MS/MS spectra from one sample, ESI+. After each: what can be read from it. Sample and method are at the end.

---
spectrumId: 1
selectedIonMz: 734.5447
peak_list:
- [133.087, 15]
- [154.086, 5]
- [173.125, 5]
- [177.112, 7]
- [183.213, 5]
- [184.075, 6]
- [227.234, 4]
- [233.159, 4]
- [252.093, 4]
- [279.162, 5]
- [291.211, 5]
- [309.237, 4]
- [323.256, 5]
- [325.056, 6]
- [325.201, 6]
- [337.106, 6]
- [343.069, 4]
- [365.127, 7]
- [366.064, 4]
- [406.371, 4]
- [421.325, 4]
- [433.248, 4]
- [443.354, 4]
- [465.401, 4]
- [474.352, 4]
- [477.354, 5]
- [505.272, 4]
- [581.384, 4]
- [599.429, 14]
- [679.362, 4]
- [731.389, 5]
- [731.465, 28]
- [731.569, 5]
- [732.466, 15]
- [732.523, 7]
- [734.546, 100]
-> Small ions: 154.086 C8H12NO2+. No confident formula. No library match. tR 591 s.

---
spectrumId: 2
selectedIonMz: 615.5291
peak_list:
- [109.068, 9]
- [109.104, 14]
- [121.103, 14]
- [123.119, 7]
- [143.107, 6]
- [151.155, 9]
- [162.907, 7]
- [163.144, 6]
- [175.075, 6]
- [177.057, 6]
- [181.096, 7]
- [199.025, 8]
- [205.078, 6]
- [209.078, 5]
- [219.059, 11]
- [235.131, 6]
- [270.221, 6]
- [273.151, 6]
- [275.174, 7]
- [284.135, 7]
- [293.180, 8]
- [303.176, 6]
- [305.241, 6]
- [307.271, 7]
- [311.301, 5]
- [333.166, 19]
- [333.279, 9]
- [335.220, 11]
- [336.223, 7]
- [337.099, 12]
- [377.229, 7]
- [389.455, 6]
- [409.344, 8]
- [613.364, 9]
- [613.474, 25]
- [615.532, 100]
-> Best ion formula, uncertain: C38H72NaO4+. Another ion of the same compound would help confirm this. tR 597 s.

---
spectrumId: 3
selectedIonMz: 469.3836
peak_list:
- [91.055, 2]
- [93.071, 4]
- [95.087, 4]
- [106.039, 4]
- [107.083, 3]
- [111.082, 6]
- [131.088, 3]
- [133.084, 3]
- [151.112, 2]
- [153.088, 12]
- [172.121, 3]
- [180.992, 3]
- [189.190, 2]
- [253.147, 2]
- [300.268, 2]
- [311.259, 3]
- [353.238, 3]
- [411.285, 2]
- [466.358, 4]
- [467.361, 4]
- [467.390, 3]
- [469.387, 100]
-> Small ions: 151.112 C10H15O+, 106.039 C5H4N3+. No confident formula. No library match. tR 602 s.

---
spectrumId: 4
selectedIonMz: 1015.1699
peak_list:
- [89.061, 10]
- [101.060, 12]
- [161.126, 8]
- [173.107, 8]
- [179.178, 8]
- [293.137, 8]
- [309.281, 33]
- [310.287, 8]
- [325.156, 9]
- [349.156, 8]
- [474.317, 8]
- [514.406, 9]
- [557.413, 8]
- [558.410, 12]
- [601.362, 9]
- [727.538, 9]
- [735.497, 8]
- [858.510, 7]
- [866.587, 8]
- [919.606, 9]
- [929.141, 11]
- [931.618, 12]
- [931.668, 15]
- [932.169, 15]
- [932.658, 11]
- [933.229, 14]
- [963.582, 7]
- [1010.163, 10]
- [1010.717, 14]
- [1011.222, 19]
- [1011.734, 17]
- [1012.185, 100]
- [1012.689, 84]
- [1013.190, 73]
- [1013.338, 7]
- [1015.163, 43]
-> Small ions: 173.107 C11H13N2+, 101.060 C5H9O2+. No confident formula. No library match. tR 683 s.

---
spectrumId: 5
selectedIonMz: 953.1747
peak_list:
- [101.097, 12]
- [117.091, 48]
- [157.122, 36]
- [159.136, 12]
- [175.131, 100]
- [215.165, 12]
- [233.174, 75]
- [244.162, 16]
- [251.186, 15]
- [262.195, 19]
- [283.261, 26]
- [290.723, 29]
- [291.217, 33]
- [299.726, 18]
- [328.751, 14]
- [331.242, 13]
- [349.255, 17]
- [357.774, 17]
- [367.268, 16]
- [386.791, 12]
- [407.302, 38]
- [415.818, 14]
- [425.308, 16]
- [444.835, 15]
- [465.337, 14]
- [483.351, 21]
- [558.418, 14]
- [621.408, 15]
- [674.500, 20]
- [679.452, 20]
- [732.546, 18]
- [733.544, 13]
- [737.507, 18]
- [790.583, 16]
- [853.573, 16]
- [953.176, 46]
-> Small ions: 157.122 C9H17O2+, 117.091 C6H13O2+. No confident formula. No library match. tR 699 s.

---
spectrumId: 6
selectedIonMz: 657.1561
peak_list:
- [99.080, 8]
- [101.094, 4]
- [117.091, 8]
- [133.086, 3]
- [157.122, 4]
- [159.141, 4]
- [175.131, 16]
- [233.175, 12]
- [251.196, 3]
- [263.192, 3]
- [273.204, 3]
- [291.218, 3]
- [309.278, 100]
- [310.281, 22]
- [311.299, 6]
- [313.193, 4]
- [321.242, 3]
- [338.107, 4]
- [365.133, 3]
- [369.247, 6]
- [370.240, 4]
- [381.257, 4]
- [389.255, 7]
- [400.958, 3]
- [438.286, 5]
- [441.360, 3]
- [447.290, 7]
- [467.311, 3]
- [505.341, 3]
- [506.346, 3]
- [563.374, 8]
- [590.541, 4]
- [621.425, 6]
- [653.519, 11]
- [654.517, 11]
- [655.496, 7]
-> Small ions: 117.091 C6H13O2+, 99.080 C6H11O+. No confident formula. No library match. tR 734 s.

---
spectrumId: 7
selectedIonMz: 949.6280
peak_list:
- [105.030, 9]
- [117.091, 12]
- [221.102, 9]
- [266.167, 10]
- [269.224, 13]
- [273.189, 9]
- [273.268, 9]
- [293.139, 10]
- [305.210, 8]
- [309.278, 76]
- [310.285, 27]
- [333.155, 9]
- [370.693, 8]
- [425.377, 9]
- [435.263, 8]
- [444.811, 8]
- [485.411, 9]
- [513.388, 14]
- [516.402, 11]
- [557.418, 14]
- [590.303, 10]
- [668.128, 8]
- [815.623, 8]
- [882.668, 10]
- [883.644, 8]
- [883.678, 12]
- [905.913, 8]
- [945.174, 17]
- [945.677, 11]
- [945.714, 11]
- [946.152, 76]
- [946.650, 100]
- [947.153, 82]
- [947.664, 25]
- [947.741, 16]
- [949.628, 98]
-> Small ions: 117.091 C6H13O2+. No confident formula. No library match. tR 735 s.

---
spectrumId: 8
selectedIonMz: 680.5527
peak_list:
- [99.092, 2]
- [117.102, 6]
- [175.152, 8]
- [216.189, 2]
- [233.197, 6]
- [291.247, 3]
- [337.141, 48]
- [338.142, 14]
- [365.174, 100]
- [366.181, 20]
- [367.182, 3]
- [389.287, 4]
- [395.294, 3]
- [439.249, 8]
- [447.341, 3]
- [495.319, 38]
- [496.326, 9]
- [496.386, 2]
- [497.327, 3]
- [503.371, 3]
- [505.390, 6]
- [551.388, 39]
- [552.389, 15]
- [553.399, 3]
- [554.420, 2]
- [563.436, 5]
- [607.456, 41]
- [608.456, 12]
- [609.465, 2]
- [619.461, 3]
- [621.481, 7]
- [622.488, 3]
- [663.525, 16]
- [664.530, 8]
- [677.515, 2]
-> Precursor loses NH3 to 663.525. Small ions: 117.102 C5H13N2O+. No confident formula. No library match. tR 755 s.

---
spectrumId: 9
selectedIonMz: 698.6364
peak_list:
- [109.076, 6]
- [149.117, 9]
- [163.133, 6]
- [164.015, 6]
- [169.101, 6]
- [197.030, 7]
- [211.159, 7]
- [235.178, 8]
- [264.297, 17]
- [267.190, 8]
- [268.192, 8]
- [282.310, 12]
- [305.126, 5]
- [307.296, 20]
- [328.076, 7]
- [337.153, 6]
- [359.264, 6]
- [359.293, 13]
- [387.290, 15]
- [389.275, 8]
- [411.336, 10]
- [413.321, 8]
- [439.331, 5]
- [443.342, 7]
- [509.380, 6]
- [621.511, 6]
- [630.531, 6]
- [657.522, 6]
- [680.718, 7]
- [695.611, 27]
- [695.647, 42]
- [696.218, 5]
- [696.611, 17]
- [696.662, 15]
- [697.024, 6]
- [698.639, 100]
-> Small ions: 169.101 C13H13+, 163.133 C8H19O3+, 149.117 C7H17O3+, 109.076 C6H9N2+. No confident formula. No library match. tR 762 s.

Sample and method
Species: Homo sapiens
Instrument: maXis
Study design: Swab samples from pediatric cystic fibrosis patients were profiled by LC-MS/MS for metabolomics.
Clinical group: pediatric cystic fibrosis
Method: maXis LC-MS/MS
Dataset: Pediatric CF samples
Tags: Cystic fibrosis, pediatric
MassIVE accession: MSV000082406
